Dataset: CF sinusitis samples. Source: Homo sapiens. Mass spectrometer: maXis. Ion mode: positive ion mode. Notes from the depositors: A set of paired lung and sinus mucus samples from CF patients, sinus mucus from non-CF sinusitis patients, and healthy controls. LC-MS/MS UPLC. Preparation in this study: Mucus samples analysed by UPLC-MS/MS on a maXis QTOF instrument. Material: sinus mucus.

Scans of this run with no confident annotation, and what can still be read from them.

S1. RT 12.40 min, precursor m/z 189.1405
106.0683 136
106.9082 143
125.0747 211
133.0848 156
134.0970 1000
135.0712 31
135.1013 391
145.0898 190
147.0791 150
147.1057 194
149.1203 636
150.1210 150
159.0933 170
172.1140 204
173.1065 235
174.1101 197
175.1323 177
Likely formula C12H16N2 ([M+H]+, ion C12H17N2+). (p = 0.89).
Possible structures for C12H16N2 [M+H]+ (probability): 0.44 Ipidacrine, Nc1c2c(nc3c1CCC3)CCCC2; 0.04 Cc1cc2c(cc1C)N1CCN2CC1; 0.04 Cc1cc2c(n1CC#N)CC(C)(C)C2; 0.48 not listed
Annotated peaks: 159.0933 = C10H11N2+; 149.1203 = C10H15N+•; 147.1057 = C10H13N+•; 145.0898 = C10H11N+•; 134.0970 = C9H12N+

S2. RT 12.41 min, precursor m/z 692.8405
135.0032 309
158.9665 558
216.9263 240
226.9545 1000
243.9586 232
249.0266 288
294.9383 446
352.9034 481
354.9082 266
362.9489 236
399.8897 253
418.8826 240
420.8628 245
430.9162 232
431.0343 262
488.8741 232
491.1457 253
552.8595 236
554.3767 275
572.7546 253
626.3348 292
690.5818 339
Reads as inorganic or metal-containing ion. (p = 0.65)

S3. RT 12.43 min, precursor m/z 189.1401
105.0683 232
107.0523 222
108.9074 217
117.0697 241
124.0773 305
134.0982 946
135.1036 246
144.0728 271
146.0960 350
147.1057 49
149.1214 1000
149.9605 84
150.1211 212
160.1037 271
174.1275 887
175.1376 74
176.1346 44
Ion formula C12H17N2+; adduct and structure open. A better scan would help confirm this.

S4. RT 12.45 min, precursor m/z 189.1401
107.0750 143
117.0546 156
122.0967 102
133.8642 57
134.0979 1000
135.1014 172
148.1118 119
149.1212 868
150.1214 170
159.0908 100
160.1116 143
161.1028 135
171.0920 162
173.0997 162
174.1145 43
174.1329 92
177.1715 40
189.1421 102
Ion formula C12H17N2+; adduct and structure open. A better scan would help confirm this. (p = 0.97).
Annotated peaks: 149.1212 = C10H15N+•; 134.0979 = C9H12N+; 122.0967 = C8H12N+

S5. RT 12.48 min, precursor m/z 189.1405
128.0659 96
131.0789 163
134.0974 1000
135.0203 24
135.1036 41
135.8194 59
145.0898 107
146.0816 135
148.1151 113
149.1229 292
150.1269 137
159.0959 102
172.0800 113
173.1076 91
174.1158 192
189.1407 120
Ion formula C12H17N2+; adduct and structure open. A better scan would help confirm this. (p = 0.97).
Annotated peaks: 189.1407 = C12H17N2+ (precursor); 174.1158 = C11H14N2+•; 173.1076 = C11H13N2+; 145.0898 = C10H11N+•; 134.0974 = C9H12N+

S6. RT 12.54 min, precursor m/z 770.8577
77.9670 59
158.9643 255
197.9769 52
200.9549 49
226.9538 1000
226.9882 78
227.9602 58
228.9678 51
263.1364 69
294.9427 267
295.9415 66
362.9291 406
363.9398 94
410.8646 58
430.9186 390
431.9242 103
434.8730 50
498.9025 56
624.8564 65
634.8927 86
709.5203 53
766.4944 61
Probably not a sample metabolite as such: salt cluster ion, C11H7O18F6Na10+. A better scan would help confirm this. (p = 0.88)

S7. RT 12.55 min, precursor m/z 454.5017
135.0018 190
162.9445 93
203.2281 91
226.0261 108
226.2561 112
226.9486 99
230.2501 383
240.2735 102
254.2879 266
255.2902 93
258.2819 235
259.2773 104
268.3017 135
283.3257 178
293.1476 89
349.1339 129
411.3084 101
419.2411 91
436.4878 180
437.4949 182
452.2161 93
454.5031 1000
Ion formula probably C30H64NO+.

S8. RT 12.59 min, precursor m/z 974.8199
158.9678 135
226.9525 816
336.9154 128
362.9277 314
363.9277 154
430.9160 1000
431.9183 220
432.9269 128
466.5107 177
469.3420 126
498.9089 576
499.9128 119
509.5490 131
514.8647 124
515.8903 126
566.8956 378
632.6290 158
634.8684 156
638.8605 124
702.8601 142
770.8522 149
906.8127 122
Ion formula probably C63H108NO6+. A better scan would help confirm this. Much of the strong signal is not assigned to this ion.

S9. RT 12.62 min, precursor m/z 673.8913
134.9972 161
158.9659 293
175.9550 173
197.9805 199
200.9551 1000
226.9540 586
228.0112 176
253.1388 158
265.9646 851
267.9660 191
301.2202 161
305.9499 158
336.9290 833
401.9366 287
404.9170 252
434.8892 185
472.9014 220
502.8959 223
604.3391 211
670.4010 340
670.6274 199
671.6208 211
Reads as inorganic or metal-containing ion. (p = 0.65)

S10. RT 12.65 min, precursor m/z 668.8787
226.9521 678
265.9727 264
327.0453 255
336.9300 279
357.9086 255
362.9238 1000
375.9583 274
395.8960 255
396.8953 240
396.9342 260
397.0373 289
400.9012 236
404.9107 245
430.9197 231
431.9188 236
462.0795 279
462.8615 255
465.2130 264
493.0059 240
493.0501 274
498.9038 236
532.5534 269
Reads as inorganic or metal-containing ion. (p = 0.65)

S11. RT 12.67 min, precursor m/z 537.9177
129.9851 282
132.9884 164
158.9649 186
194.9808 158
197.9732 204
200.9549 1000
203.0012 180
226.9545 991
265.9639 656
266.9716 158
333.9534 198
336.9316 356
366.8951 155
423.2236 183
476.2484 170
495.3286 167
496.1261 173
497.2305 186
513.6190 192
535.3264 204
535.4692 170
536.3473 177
Reads as inorganic or metal-containing ion. (p = 0.65)

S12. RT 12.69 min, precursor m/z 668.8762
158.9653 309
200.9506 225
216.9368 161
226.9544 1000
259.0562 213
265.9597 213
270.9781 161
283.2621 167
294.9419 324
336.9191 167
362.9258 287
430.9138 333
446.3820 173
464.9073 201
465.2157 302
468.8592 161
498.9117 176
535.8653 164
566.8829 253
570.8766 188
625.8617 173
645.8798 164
Reads as inorganic or metal-containing ion. (p = 0.65)

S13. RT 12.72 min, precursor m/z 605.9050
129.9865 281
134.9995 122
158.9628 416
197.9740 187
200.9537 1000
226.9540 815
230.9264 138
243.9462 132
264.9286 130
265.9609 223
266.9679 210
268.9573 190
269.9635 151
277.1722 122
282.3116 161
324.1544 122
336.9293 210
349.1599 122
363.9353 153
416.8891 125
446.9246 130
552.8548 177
Reads as inorganic or metal-containing ion. (p = 0.65)

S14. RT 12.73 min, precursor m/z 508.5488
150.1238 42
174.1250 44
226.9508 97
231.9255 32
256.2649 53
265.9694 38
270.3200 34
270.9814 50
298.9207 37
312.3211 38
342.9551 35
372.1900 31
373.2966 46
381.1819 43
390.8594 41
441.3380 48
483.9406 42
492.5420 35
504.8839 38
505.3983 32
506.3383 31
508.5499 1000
Ion formula probably C34H70NO+. A better scan would help confirm this.

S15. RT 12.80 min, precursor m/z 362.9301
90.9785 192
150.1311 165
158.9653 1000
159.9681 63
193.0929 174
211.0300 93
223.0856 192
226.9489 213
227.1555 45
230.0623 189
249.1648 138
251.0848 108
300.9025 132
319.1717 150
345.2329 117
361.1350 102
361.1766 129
Reads as inorganic or metal-containing ion. A better scan would help confirm this. (p = 0.77)
